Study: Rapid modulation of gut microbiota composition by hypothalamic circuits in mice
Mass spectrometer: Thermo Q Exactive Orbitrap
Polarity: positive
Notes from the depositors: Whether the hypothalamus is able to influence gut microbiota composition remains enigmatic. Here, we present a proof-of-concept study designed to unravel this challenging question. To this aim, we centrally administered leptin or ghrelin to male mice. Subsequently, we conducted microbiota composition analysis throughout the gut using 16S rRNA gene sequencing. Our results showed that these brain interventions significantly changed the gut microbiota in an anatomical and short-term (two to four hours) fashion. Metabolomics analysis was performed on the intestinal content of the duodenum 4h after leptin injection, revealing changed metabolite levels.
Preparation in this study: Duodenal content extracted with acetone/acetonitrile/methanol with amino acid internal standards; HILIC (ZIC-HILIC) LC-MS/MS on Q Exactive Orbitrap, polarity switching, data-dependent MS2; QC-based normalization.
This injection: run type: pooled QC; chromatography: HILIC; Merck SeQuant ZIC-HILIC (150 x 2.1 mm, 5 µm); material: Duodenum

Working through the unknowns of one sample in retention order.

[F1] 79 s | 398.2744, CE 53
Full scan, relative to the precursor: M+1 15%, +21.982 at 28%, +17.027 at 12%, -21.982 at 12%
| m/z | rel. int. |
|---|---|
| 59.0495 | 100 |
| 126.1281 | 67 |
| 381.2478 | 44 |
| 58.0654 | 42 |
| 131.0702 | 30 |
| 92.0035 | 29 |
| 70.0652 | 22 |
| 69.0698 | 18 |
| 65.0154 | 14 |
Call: The ion is C18H40NO8+. This scan alone may not settle the call. Estimated probability 0.98.
Fragment ions: 59.0495: C3H7O+; 69.0698: C5H9+; 131.0702: C6H11O3+; 381.2478: C18H37O8+ (NH3 lost)

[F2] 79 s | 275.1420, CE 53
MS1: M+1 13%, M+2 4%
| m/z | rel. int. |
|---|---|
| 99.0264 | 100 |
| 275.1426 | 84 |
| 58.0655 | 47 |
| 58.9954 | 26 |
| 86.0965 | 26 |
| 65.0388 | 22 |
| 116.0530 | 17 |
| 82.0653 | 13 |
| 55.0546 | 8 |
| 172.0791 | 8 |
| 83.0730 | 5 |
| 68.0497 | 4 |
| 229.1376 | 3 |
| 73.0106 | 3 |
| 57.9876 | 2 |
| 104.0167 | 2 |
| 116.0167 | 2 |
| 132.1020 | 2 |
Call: Likely formula C12H22N2O3S ([M+H]+, ion C12H23N2O3S+). Estimated probability 0.87.
Possible structures for C12H22N2O3S [M+H]+ (probability): CCC(C)C(NC(=O)C1CSC(C)(C)N1)C(=O)O (in silico) 0.12; CC(C)CC(NC(=O)C1CSC(C)(C)N1)C(=O)O (in silico) 0.06; not listed 0.82
Fragment ions: 55.0546: C4H7+; 58.0655: C3H8N+; 58.9954: C2H3S+; 65.0388: C5H5+; 68.0497: C4H6N+; 82.0653: C5H8N+; 86.0965: C5H12N+; 99.0264: C5H7S+; 116.0530: C5H10NS+; 172.0791: C8H14NOS+; 275.1426: C12H23N2O3S+ precursor

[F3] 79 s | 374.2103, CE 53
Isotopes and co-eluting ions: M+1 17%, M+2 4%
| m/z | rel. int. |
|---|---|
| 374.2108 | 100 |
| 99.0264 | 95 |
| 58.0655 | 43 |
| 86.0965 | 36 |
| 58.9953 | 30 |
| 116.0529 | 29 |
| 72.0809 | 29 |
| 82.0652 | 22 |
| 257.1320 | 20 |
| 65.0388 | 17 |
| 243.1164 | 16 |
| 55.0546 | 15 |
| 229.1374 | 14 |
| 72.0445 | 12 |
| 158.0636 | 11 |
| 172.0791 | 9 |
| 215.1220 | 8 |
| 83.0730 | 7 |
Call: Tentative formulas, best first: C17H32N3O4S+ 0.58. Top candidate: [M+H]+ of C17H31N3O4S. Assuming C17H32N3O4S+: main product ions: 257.1320 C12H21N2O2S+, 243.1164 C11H19N2O2S+, 229.1374 C11H21N2OS+, 215.1220 C10H19N2OS+, 172.0791 C8H14NOS+, 158.0636 C7H12NOS+, 116.0529 C5H10NS+, 99.0264 C5H7S+, 86.0965 C5H12N+, 82.0652 C5H8N+, 72.0809 C4H10N+, 72.0445 C3H6NO+, 65.0388 C5H5+, 58.9953 C2H3S+, 58.0655 C3H8N+, 55.0546 C4H7+.

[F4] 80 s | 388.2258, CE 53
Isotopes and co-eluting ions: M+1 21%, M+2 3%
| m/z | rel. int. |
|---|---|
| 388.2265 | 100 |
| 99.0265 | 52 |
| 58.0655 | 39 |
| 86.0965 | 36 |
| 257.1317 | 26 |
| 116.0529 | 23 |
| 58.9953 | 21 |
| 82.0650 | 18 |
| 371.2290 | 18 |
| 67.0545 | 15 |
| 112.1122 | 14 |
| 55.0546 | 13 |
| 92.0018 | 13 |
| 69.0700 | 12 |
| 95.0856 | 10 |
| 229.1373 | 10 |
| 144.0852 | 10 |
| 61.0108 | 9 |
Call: Small ions: 112.1122 C7H14N+, 95.0856 C7H11+, 86.0965 C5H12N+, 82.0650 C5H8N+, 69.0700 C5H9+, 67.0545 C5H7+, 58.0655 C3H8N+, 55.0546 C4H7+. Often a marker: 86.0965 (leucine or isoleucine immonium); isomers are possible. Tentative formulas, best first: C18H34N3O4S+ 0.35.

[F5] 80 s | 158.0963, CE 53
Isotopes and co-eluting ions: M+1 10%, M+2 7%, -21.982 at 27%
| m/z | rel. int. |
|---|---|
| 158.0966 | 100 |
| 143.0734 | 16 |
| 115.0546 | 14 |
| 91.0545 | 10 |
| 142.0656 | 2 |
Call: Likely formula C11H11N ([M+H]+, ion C11H12N+). Estimated probability 0.86.
Possible structures for C11H11N [M+H]+ (probability): 2,6-Dimethylquinoline, Cc1ccc2nc(C)ccc2c1 0.14; 2,4-dimethylquinoline, Cc1cc(C)c2ccccc2n1 0.08; 2,7-dimethylquinoline, Cc1ccc2ccc(C)nc2c1 0.06; 2,8-dimethylquinoline, Cc1ccc2cccc(C)c2n1 0.05; not listed 0.67
Fragment ions: 91.0545: C7H7+ (C4H5N lost); 115.0546: C9H7+ (C2H5N lost); 142.0656: C10H8N+ (CH4 lost); 143.0734: C10H9N+•; 158.0966: C11H12N+ precursor

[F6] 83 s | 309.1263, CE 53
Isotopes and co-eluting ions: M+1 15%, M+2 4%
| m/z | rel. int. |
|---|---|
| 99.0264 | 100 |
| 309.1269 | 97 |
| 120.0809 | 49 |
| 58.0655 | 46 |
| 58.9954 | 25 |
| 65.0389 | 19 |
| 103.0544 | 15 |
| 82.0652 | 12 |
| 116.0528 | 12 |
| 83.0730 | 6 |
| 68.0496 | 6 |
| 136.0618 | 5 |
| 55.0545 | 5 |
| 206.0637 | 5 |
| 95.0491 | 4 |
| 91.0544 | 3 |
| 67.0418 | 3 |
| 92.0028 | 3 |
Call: Likely formula C15H20N2O3S ([M+H]+, ion C15H21N2O3S+). Class: Carboxylic acids and derivatives. Estimated probability 0.84.
Possible structures for C15H20N2O3S [M+H]+ (probability): CC1(C)NC(C(=O)NC(Cc2ccccc2)C(=O)O)CS1 (in silico) 0.20; not listed 0.80
Fragment ions: 55.0545: C4H7+; 58.0655: C3H8N+; 58.9954: C2H3S+; 65.0389: C5H5+; 68.0496: C4H6N+; 82.0652: C5H8N+; 95.0491: C6H7O+; 99.0264: C5H7S+; 103.0544: C8H7+; 116.0528: C5H10NS+; 120.0809: C8H10N+; 206.0637: C11H12NOS+; 309.1269: C15H21N2O3S+ precursor

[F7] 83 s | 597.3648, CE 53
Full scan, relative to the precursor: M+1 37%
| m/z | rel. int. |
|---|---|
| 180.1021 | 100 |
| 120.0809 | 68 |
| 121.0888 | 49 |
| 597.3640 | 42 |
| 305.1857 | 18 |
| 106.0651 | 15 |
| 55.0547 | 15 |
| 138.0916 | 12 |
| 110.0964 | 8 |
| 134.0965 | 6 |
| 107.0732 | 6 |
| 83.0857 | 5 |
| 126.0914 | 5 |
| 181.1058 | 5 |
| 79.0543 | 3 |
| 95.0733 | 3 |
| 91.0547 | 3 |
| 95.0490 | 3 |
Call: Small ions: 138.0916 C8H12NO+, 134.0965 C9H12N+, 120.0809 C8H10N+, 110.0964 C7H12N+, 106.0651 C7H8N+, 83.0857 C6H11+, 55.0547 C4H7+. Often a marker: 120.0809 (phenylalanine immonium); isomers are possible. Tentative formulas, best first: C33H49N4O6+ 0.24.

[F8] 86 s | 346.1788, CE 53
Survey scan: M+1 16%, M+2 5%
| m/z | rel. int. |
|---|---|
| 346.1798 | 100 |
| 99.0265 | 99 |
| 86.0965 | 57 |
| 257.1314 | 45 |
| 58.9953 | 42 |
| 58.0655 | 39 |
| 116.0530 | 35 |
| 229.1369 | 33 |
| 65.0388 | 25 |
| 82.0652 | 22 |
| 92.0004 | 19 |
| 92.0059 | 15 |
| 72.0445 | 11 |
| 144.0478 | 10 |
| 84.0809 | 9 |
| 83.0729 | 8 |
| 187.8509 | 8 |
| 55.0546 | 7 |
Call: Small ions: 86.0965 C5H12N+, 84.0809 C5H10N+, 82.0652 C5H8N+, 72.0445 C3H6NO+, 65.0388 C5H5+, 58.0655 C3H8N+, 55.0546 C4H7+. Often a marker: 86.0965 (leucine or isoleucine immonium); isomers are possible. Tentative formulas, best first: C15H28N3O4S+ 0.24.
